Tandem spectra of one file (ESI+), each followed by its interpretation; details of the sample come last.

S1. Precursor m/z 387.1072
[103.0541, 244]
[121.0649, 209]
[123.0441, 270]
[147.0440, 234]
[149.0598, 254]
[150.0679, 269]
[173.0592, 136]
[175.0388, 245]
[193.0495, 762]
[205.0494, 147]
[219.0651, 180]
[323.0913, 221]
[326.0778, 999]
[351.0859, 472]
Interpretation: Ion C20H19O8+, likely [M+H]+ of C20H18O8; structure open. Confidence 0.90.
Assigned peaks: 103.0541: C8H7+ | 121.0649: C8H9O+ | 123.0441: C7H7O2+ | 147.0440: C9H7O2+ | 149.0598: C9H9O2+ | 150.0679: C9H10O2+• | 173.0592: C11H9O2+ | 175.0388: C10H7O3+ | 193.0495: C10H9O4+ | 205.0494: C11H9O4+ | 219.0651: C12H11O4+ | 323.0913: C19H15O5+ loss of CH2O2 + H2O | 326.0778: C18H14O6+• | 351.0859: C20H15O6+ loss of 2 H2O

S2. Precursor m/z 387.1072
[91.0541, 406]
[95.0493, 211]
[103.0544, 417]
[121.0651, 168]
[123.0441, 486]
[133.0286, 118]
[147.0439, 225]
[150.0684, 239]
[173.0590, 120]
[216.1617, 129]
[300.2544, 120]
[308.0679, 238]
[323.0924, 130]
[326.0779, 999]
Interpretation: Ion C20H19O8+, likely [M+H]+ of C20H18O8; structure open. Confidence 0.83.
Assigned peaks: 91.0541: C7H7+ | 95.0493: C6H7O+ | 103.0544: C8H7+ | 121.0651: C8H9O+ | 123.0441: C7H7O2+ | 133.0286: C8H5O2+ | 147.0439: C9H7O2+ | 150.0684: C9H10O2+• | 173.0590: C11H9O2+ | 308.0679: C18H12O5+• | 326.0779: C18H14O6+•

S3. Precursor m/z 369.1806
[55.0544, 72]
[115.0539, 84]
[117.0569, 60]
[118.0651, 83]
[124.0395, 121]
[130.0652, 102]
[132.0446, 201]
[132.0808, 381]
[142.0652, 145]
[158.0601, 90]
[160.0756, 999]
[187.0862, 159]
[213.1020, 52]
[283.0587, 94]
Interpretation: Tentatively Mitraphylline, COC(=O)C1=COC(C)C2CN3CCC4(C(=O)Nc5ccccc54)C3CC12 (C21H24N2O4, [M+H]+). Likely class: Indolizidines. Confidence 0.68.
Assigned peaks: 55.0544: C4H7+ | 115.0539: C9H7+ | 118.0651: C8H8N+ | 124.0395: C6H6NO2+ | 130.0652: C9H8N+ | 132.0446: C8H6NO+ | 132.0808: C9H10N+ | 142.0652: C10H8N+ | 158.0601: C10H8NO+ | 160.0756: C10H10NO+ | 187.0862: C11H11N2O+ | 213.1020: C13H13N2O+
Structure candidates for C21H24N2O4 [M+H]+, most likely first: Mitraphylline, COC(=O)C1=COC(C)C2CN3CCC4(C(=O)Nc5ccccc54)C3CC12 0.68 | none of these 0.32

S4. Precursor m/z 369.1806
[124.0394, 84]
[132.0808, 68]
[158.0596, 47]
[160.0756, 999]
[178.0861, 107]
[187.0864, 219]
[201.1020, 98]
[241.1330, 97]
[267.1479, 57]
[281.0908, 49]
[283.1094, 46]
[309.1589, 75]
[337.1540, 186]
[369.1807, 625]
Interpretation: Likely Mitraphylline, COC(=O)C1=COC(C)C2CN3CCC4(C(=O)Nc5ccccc54)C3CC12 (C21H24N2O4, [M+H]+). Likely class: Indolizidines. Confidence 0.83.
Assigned peaks: 124.0394: C6H6NO2+ | 132.0808: C9H10N+ | 158.0596: C10H8NO+ | 160.0756: C10H10NO+ | 178.0861: C10H12NO2+ | 187.0864: C11H11N2O+ | 201.1020: C12H13N2O+ | 241.1330: C15H17N2O+ | 309.1589: C19H21N2O2+ (*C1=COC(C)C2CN3CCC4(C(=O)Nc5ccccc54)C3CC12) | 337.1540: C20H21N2O3+ loss of CH4O | 369.1807: C21H25N2O4+ (precursor)
Structure candidates for C21H24N2O4 [M+H]+, most likely first: Mitraphylline, COC(=O)C1=COC(C)C2CN3CCC4(C(=O)Nc5ccccc54)C3CC12 0.83 | none of these 0.17

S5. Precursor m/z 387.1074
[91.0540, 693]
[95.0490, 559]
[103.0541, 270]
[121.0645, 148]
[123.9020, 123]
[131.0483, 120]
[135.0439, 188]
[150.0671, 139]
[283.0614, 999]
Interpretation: Ion C20H19O8+, likely [M+H]+ of C20H18O8; structure open. Confidence 0.84.
Assigned peaks: 91.0540: C7H7+ | 95.0490: C6H7O+ | 103.0541: C8H7+ | 121.0645: C8H9O+ | 131.0483: C9H7O+ | 135.0439: C8H7O2+ | 150.0671: C9H10O2+•

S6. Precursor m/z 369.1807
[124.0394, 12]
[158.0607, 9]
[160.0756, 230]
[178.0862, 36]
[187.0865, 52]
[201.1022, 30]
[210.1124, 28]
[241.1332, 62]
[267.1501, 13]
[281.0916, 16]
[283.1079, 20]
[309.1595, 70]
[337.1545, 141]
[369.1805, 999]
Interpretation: Likely Mitraphylline, COC(=O)C1=COC(C)C2CN3CCC4(C(=O)Nc5ccccc54)C3CC12 (C21H24N2O4, [M+H]+). Likely class: Indolizidines. Confidence 0.83.
Assigned peaks: 124.0394: C6H6NO2+ | 160.0756: C10H10NO+ | 178.0862: C10H12NO2+ | 187.0865: C11H11N2O+ | 201.1022: C12H13N2O+ | 210.1124: C11H16NO3+ | 241.1332: C15H17N2O+ | 281.0916: C16H13N2O3+ loss of C5H12O | 283.1079: C16H15N2O3+ loss of C5H10O | 309.1595: C19H21N2O2+ (*C1=COC(C)C2CN3CCC4(C(=O)Nc5ccccc54)C3CC12) | 337.1545: C20H21N2O3+ loss of CH4O | 369.1805: C21H25N2O4+ (precursor)
Structure candidates for C21H24N2O4 [M+H]+, most likely first: Mitraphylline, COC(=O)C1=COC(C)C2CN3CCC4(C(=O)Nc5ccccc54)C3CC12 0.83 | none of these 0.17

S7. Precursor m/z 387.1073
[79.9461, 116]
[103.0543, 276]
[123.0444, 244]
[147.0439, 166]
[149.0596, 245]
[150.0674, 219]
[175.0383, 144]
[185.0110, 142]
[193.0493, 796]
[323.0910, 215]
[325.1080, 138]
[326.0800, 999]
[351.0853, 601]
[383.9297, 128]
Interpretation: Ion C20H19O8+, likely [M+H]+ of C20H18O8; structure open. Confidence 0.90.
Assigned peaks: 103.0543: C8H7+ | 123.0444: C7H7O2+ | 147.0439: C9H7O2+ | 149.0596: C9H9O2+ | 150.0674: C9H10O2+• | 175.0383: C10H7O3+ | 193.0493: C10H9O4+ | 323.0910: C19H15O5+ loss of CH2O2 + H2O | 351.0853: C20H15O6+ loss of 2 H2O

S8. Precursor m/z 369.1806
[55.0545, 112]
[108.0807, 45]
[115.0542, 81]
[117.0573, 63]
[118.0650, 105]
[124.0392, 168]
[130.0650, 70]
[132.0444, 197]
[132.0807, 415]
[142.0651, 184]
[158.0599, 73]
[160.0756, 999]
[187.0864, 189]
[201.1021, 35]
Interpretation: Tentatively Mitraphylline, COC(=O)C1=COC(C)C2CN3CCC4(C(=O)Nc5ccccc54)C3CC12 (C21H24N2O4, [M+H]+). Likely class: Indolizidines. Confidence 0.68.
Assigned peaks: 55.0545: C4H7+ | 108.0807: C7H10N+ | 115.0542: C9H7+ | 118.0650: C8H8N+ | 124.0392: C6H6NO2+ | 130.0650: C9H8N+ | 132.0444: C8H6NO+ | 132.0807: C9H10N+ | 142.0651: C10H8N+ | 158.0599: C10H8NO+ | 160.0756: C10H10NO+ | 187.0864: C11H11N2O+
Structure candidates for C21H24N2O4 [M+H]+, most likely first: Mitraphylline, COC(=O)C1=COC(C)C2CN3CCC4(C(=O)Nc5ccccc54)C3CC12 0.68 | none of these 0.32

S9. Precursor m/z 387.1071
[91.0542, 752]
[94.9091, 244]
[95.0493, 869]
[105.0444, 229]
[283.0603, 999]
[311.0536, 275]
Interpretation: Ion C20H19O8+, likely [M+H]+ of C20H18O8; structure open. Confidence 0.82.
Assigned peaks: 91.0542: C7H7+ | 95.0493: C6H7O+ | 283.0603: C16H11O5+

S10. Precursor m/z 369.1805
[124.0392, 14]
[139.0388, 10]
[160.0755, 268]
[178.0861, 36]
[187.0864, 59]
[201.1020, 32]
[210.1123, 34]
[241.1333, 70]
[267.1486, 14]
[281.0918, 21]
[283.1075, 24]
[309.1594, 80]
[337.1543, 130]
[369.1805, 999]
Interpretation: Likely Mitraphylline, COC(=O)C1=COC(C)C2CN3CCC4(C(=O)Nc5ccccc54)C3CC12 (C21H24N2O4, [M+H]+). Likely class: Indolizidines. Confidence 0.84.
Assigned peaks: 124.0392: C6H6NO2+ | 160.0755: C10H10NO+ | 178.0861: C10H12NO2+ | 187.0864: C11H11N2O+ | 201.1020: C12H13N2O+ | 210.1123: C11H16NO3+ | 241.1333: C15H17N2O+ | 267.1486: C17H19N2O+ | 281.0918: C16H13N2O3+ loss of C5H12O | 283.1075: C16H15N2O3+ loss of C5H10O | 309.1594: C19H21N2O2+ (*C1=COC(C)C2CN3CCC4(C(=O)Nc5ccccc54)C3CC12) | 337.1543: C20H21N2O3+ loss of CH4O | 369.1805: C21H25N2O4+ (precursor)
Structure candidates for C21H24N2O4 [M+H]+, most likely first: Mitraphylline, COC(=O)C1=COC(C)C2CN3CCC4(C(=O)Nc5ccccc54)C3CC12 0.84 | none of these 0.16

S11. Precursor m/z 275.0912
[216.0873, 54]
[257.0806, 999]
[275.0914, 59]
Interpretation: Composition C15H15O5+; not identified further. This scan alone may not settle the call. Confidence 0.94.
Assigned peaks: 257.0806: C15H13O4+ loss of H2O | 275.0914: C15H15O5+ (precursor)

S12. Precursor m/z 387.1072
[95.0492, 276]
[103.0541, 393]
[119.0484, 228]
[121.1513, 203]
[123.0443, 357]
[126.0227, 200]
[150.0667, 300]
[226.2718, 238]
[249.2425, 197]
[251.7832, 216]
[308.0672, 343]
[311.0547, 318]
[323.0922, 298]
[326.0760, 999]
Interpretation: Composition C20H19O8+; not identified further. This scan alone may not settle the call.

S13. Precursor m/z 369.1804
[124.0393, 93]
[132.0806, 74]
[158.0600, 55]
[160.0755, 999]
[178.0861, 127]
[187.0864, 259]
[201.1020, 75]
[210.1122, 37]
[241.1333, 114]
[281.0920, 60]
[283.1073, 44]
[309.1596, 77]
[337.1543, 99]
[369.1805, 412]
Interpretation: Likely Mitraphylline, COC(=O)C1=COC(C)C2CN3CCC4(C(=O)Nc5ccccc54)C3CC12 (C21H24N2O4, [M+H]+). Likely class: Indolizidines. Confidence 0.83.
Assigned peaks: 124.0393: C6H6NO2+ | 132.0806: C9H10N+ | 158.0600: C10H8NO+ | 160.0755: C10H10NO+ | 178.0861: C10H12NO2+ | 187.0864: C11H11N2O+ | 201.1020: C12H13N2O+ | 241.1333: C15H17N2O+ | 281.0920: C16H13N2O3+ loss of C5H12O | 283.1073: C16H15N2O3+ loss of C5H10O | 309.1596: C19H21N2O2+ (*C1=COC(C)C2CN3CCC4(C(=O)Nc5ccccc54)C3CC12) | 337.1543: C20H21N2O3+ loss of CH4O | 369.1805: C21H25N2O4+ (precursor)
Structure candidates for C21H24N2O4 [M+H]+, most likely first: Mitraphylline, COC(=O)C1=COC(C)C2CN3CCC4(C(=O)Nc5ccccc54)C3CC12 0.83 | none of these 0.17

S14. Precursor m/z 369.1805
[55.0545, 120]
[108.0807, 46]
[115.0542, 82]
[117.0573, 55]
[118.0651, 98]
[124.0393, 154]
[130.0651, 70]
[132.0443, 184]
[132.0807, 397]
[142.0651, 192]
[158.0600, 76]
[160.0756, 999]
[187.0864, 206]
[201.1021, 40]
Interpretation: Tentatively Mitraphylline, COC(=O)C1=COC(C)C2CN3CCC4(C(=O)Nc5ccccc54)C3CC12 (C21H24N2O4, [M+H]+). Likely class: Indolizidines. Confidence 0.68.
Assigned peaks: 55.0545: C4H7+ | 108.0807: C7H10N+ | 115.0542: C9H7+ | 118.0651: C8H8N+ | 124.0393: C6H6NO2+ | 130.0651: C9H8N+ | 132.0443: C8H6NO+ | 132.0807: C9H10N+ | 142.0651: C10H8N+ | 158.0600: C10H8NO+ | 160.0756: C10H10NO+ | 187.0864: C11H11N2O+ | 201.1021: C12H13N2O+
Structure candidates for C21H24N2O4 [M+H]+, most likely first: Mitraphylline, COC(=O)C1=COC(C)C2CN3CCC4(C(=O)Nc5ccccc54)C3CC12 0.68 | none of these 0.32

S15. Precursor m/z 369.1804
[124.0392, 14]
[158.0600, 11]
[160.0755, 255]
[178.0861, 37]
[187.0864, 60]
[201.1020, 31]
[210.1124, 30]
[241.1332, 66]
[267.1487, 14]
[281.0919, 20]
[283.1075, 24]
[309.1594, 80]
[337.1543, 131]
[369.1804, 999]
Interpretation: Likely Mitraphylline, COC(=O)C1=COC(C)C2CN3CCC4(C(=O)Nc5ccccc54)C3CC12 (C21H24N2O4, [M+H]+). Likely class: Indolizidines. Confidence 0.84.
Assigned peaks: 124.0392: C6H6NO2+ | 158.0600: C10H8NO+ | 160.0755: C10H10NO+ | 178.0861: C10H12NO2+ | 187.0864: C11H11N2O+ | 201.1020: C12H13N2O+ | 210.1124: C11H16NO3+ | 241.1332: C15H17N2O+ | 267.1487: C17H19N2O+ | 281.0919: C16H13N2O3+ loss of C5H12O | 283.1075: C16H15N2O3+ loss of C5H10O | 309.1594: C19H21N2O2+ (*C1=COC(C)C2CN3CCC4(C(=O)Nc5ccccc54)C3CC12) | 337.1543: C20H21N2O3+ loss of CH4O | 369.1804: C21H25N2O4+ (precursor)
Structure candidates for C21H24N2O4 [M+H]+, most likely first: Mitraphylline, COC(=O)C1=COC(C)C2CN3CCC4(C(=O)Nc5ccccc54)C3CC12 0.84 | none of these 0.16

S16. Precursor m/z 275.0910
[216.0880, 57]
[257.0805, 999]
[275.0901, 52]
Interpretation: Composition C15H15O5+; not identified further. This scan alone may not settle the call. Confidence 0.95.
Assigned peaks: 257.0805: C15H13O4+ loss of H2O | 275.0901: C15H15O5+ (precursor)

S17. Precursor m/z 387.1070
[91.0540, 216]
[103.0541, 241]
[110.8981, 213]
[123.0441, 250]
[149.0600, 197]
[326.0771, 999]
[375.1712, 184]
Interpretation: Composition C20H19O8+; not identified further. This scan alone may not settle the call.

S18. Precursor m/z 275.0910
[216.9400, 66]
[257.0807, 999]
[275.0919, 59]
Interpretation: Ion formula probably C15H15O5+. Confidence 0.73.
Assigned peaks: 257.0807: C15H13O4+ loss of H2O | 275.0919: C15H15O5+ (precursor)

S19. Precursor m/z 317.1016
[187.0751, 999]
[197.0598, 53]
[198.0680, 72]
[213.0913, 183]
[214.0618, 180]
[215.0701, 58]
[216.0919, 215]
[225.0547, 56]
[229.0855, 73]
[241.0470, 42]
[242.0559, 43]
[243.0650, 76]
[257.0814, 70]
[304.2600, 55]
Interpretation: Ion C17H17O6+, likely [M+H]+ of C17H16O6; structure open. Confidence 0.84.
Assigned peaks: 187.0751: C12H11O2+ | 197.0598: C13H9O2+ | 213.0913: C14H13O2+ | 214.0618: C13H10O3+• | 215.0701: C13H11O3+ | 225.0547: C14H9O3+ loss of C3H8O3 | 229.0855: C14H13O3+ loss of C3H4O3 | 243.0650: C14H11O4+ loss of C3H6O2 | 257.0814: C15H13O4+ loss of C2H4O2

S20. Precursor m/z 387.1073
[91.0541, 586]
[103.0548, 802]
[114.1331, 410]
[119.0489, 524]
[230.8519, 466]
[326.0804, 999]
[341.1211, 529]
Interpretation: Composition C20H19O8+; not identified further. This scan alone may not settle the call.

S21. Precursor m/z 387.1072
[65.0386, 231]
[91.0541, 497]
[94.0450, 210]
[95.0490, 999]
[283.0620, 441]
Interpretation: Ion C20H19O8+, likely [M+H]+ of C20H18O8; structure open. This scan alone may not settle the call. Confidence 0.84.
Assigned peaks: 65.0386: C5H5+ | 91.0541: C7H7+ | 95.0490: C6H7O+

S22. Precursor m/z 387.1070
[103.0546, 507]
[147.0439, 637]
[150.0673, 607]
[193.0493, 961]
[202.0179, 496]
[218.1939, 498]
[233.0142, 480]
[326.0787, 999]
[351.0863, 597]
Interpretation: Ion C20H19O8+, likely [M+H]+ of C20H18O8; structure open. Confidence 0.87.
Assigned peaks: 103.0546: C8H7+ | 147.0439: C9H7O2+ | 150.0673: C9H10O2+• | 193.0493: C10H9O4+ | 326.0787: C18H14O6+• | 351.0863: C20H15O6+ loss of 2 H2O

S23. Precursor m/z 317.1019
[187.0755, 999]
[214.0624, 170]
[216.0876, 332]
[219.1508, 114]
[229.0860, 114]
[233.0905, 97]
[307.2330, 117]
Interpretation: Ion C17H17O6+, likely [M+H]+ of C17H16O6; structure open. This scan alone may not settle the call. Confidence 0.78.
Assigned peaks: 187.0755: C12H11O2+ | 214.0624: C13H10O3+• | 229.0860: C14H13O3+ loss of C3H4O3

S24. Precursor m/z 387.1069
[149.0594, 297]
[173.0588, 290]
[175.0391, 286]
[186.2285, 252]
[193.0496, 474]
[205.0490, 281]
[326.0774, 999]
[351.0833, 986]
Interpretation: Ion C20H19O8+, likely [M+H]+ of C20H18O8; structure open. This scan alone may not settle the call. Confidence 0.78.
Assigned peaks: 149.0594: C9H9O2+ | 173.0588: C11H9O2+ | 175.0391: C10H7O3+ | 193.0496: C10H9O4+ | 205.0490: C11H9O4+ | 326.0774: C18H14O6+•

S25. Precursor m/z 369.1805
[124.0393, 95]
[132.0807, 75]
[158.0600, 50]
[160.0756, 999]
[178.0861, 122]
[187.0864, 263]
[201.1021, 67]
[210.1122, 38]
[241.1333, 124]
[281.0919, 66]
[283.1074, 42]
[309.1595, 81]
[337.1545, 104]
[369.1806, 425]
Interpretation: Likely Mitraphylline, COC(=O)C1=COC(C)C2CN3CCC4(C(=O)Nc5ccccc54)C3CC12 (C21H24N2O4, [M+H]+). Likely class: Indolizidines. Confidence 0.83.
Assigned peaks: 124.0393: C6H6NO2+ | 132.0807: C9H10N+ | 158.0600: C10H8NO+ | 160.0756: C10H10NO+ | 178.0861: C10H12NO2+ | 187.0864: C11H11N2O+ | 201.1021: C12H13N2O+ | 241.1333: C15H17N2O+ | 281.0919: C16H13N2O3+ loss of C5H12O | 283.1074: C16H15N2O3+ loss of C5H10O | 309.1595: C19H21N2O2+ (*C1=COC(C)C2CN3CCC4(C(=O)Nc5ccccc54)C3CC12) | 337.1545: C20H21N2O3+ loss of CH4O | 369.1806: C21H25N2O4+ (precursor)
Structure candidates for C21H24N2O4 [M+H]+, most likely first: Mitraphylline, COC(=O)C1=COC(C)C2CN3CCC4(C(=O)Nc5ccccc54)C3CC12 0.83 | none of these 0.17

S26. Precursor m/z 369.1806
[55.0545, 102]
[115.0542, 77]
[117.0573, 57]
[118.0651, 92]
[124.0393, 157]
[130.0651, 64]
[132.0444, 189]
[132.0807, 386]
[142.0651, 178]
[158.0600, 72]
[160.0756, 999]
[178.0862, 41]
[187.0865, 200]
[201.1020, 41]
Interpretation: Tentatively Mitraphylline, COC(=O)C1=COC(C)C2CN3CCC4(C(=O)Nc5ccccc54)C3CC12 (C21H24N2O4, [M+H]+). Likely class: Indolizidines. Confidence 0.68.
Assigned peaks: 55.0545: C4H7+ | 115.0542: C9H7+ | 118.0651: C8H8N+ | 124.0393: C6H6NO2+ | 130.0651: C9H8N+ | 132.0444: C8H6NO+ | 132.0807: C9H10N+ | 142.0651: C10H8N+ | 158.0600: C10H8NO+ | 160.0756: C10H10NO+ | 178.0862: C10H12NO2+ | 187.0865: C11H11N2O+ | 201.1020: C12H13N2O+
Structure candidates for C21H24N2O4 [M+H]+, most likely first: Mitraphylline, COC(=O)C1=COC(C)C2CN3CCC4(C(=O)Nc5ccccc54)C3CC12 0.68 | none of these 0.32

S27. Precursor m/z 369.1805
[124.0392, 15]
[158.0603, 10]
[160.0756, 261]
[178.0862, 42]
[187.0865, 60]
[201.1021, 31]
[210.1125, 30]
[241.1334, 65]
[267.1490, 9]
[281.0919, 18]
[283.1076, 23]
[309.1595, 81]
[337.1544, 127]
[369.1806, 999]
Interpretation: Likely Mitraphylline, COC(=O)C1=COC(C)C2CN3CCC4(C(=O)Nc5ccccc54)C3CC12 (C21H24N2O4, [M+H]+). Likely class: Indolizidines. Confidence 0.84.
Assigned peaks: 124.0392: C6H6NO2+ | 160.0756: C10H10NO+ | 178.0862: C10H12NO2+ | 187.0865: C11H11N2O+ | 201.1021: C12H13N2O+ | 210.1125: C11H16NO3+ | 241.1334: C15H17N2O+ | 281.0919: C16H13N2O3+ loss of C5H12O | 283.1076: C16H15N2O3+ loss of C5H10O | 309.1595: C19H21N2O2+ (*C1=COC(C)C2CN3CCC4(C(=O)Nc5ccccc54)C3CC12) | 337.1544: C20H21N2O3+ loss of CH4O | 369.1806: C21H25N2O4+ (precursor)
Structure candidates for C21H24N2O4 [M+H]+, most likely first: Mitraphylline, COC(=O)C1=COC(C)C2CN3CCC4(C(=O)Nc5ccccc54)C3CC12 0.84 | none of these 0.16

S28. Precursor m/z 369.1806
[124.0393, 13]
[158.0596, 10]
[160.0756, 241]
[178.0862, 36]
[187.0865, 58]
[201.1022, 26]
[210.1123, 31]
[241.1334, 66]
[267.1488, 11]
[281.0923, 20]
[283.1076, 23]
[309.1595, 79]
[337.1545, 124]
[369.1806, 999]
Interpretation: Likely Mitraphylline, COC(=O)C1=COC(C)C2CN3CCC4(C(=O)Nc5ccccc54)C3CC12 (C21H24N2O4, [M+H]+). Likely class: Indolizidines. Confidence 0.84.
Assigned peaks: 124.0393: C6H6NO2+ | 160.0756: C10H10NO+ | 178.0862: C10H12NO2+ | 187.0865: C11H11N2O+ | 201.1022: C12H13N2O+ | 210.1123: C11H16NO3+ | 241.1334: C15H17N2O+ | 267.1488: C17H19N2O+ | 281.0923: C16H13N2O3+ loss of C5H12O | 283.1076: C16H15N2O3+ loss of C5H10O | 309.1595: C19H21N2O2+ (*C1=COC(C)C2CN3CCC4(C(=O)Nc5ccccc54)C3CC12) | 337.1545: C20H21N2O3+ loss of CH4O | 369.1806: C21H25N2O4+ (precursor)
Structure candidates for C21H24N2O4 [M+H]+, most likely first: Mitraphylline, COC(=O)C1=COC(C)C2CN3CCC4(C(=O)Nc5ccccc54)C3CC12 0.84 | none of these 0.16

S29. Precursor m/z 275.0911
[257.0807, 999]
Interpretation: Ion formula probably C15H15O5+. Confidence 0.73.
Assigned peaks: 257.0807: C15H13O4+ loss of H2O
